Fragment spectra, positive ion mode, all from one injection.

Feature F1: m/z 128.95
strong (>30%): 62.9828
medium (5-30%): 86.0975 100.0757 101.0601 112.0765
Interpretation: Unassigned. Retention time: 1532 s.

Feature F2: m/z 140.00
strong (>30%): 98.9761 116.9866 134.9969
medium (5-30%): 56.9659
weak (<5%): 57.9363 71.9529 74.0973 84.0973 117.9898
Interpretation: Likely inorganic or metal-containing ion. Estimated probability 0.80. Retention time: 1533 s.

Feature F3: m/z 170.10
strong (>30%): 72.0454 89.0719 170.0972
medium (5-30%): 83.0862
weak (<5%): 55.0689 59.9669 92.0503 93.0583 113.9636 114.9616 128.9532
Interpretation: Small ions: 83.0862 C6H11+. Retention time: 1538 s.

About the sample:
Source: Sphingomonas_sp
Mass spectrometer: Q Exactive
Preparation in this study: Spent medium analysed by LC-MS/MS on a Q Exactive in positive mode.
Method: Q Exactive, positive mode, LC-MS/MS
Strain: URHD0057
Material: spent medium
Treatment: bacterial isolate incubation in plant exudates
Title: Avena isolates exudates uptake
Tags: Avena, isolates, exudates, uptake
